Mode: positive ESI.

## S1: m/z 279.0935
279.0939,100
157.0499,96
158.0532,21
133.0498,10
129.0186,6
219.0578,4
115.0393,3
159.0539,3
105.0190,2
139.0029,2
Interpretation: Tentative composition C18H16OP+. Much of the strong signal is not assigned to this ion. tR 7.2 min.

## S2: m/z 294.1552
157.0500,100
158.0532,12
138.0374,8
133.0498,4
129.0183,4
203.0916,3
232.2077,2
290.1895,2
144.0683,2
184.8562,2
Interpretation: Tentative composition C12H24NO7+. tR 7.2 min.
Candidates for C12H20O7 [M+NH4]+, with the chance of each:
  Triethyl citrate, CCOC(=O)CC(O)(CC(=O)OCC)C(=O)OCC 0.15
  other 0.85

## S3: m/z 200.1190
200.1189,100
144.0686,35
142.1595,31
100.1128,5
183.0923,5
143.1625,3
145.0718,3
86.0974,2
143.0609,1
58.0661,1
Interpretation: [M+H]+ of C12H13N3; best candidate, uncertain: N-(propan-2-ylideneamino)quinolin-2-amine, CC(C)=NNc1ccc2ccccc2n1. Class: Quinolines and derivatives. tR 7.3 min.
Assigned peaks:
  200.1189: C12H14N3+ (precursor)
  183.0923: C12H11N2+ loss of NH3
  144.0686: C9H8N2+•
Candidates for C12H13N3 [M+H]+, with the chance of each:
  N-(propan-2-ylideneamino)quinolin-2-amine, CC(C)=NNc1ccc2ccccc2n1 0.55
  N-(propan-2-ylideneamino)quinolin-8-amine, CC(C)=NNc1cccc2cccnc12 0.10
  N-(propan-2-ylideneamino)isoquinolin-1-amine, CC(C)=NNc1nccc2ccccc12 0.03
  other 0.32

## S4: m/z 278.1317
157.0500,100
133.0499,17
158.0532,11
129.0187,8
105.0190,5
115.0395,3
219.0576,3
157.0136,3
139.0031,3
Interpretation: [M+H]+ of C12H20O7; best candidate, uncertain: Triethyl citrate, CCOC(=O)CC(O)(CC(=O)OCC)C(=O)OCC. The selected precursor is its M+1 isotope peak. tR 7.3 min.

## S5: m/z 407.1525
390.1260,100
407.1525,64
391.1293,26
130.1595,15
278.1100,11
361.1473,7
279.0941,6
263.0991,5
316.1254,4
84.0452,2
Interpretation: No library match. Candidate ion formulas, none certain: C17H28KN4O3S+ (76% of fragment height). Losses from the precursor: NH3 to 390.1260, C5H7NO3 to 278.1100. Fragments with one fitting formula: 130.1595 C8H20N+. tR 7.3 min.

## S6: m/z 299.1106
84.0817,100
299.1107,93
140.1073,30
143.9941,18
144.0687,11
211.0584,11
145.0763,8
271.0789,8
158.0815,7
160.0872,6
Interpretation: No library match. No formula scored well. Fragments with one fitting formula: 160.0872 C9H10N3+, 158.0815 C7H12NO3+, 145.0763 C9H9N2+, 140.1073 C8H14NO+. tR 7.3 min.

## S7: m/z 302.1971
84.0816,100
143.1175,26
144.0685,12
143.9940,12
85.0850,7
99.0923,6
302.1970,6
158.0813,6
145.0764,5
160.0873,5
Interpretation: Tentative composition C15H28NO5+. tR 7.4 min.
Assigned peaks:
  302.1970: C15H28NO5+ (precursor)
  158.0813: C7H12NO3+
  84.0816: C5H10N+

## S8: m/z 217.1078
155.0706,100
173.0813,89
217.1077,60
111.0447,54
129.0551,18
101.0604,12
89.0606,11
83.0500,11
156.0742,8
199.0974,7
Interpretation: [M+H]+ of C10H16O5; best candidate, uncertain: Lactone G (AA-DEG), O=C1CCCCC(=O)OCCOCCO1. tR 7.5 min.
Assigned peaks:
  217.1077: C10H17O5+ (precursor)
  199.0974: C10H15O4+ loss of H2O
  173.0813: C8H13O4+ loss of C2H4O
  155.0706: C8H11O3+ loss of C2H6O2
  129.0551: C6H9O3+ loss of C4H8O2
  111.0447: C6H7O2+
  101.0604: C5H9O2+
  89.0606: C4H9O2+
  83.0500: C5H7O+
Candidates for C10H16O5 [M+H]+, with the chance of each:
  Lactone G (AA-DEG), O=C1CCCCC(=O)OCCOCCO1 0.62
  other 0.38

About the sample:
Sample origin: Homo sapiens
Instrument: Q Exactive
Study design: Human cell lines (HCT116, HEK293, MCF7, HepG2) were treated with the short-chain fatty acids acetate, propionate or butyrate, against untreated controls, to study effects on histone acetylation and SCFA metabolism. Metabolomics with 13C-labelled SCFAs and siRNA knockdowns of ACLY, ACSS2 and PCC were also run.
Treatment: Propionate
Material: cultured cells
Time: 1 h
Dataset: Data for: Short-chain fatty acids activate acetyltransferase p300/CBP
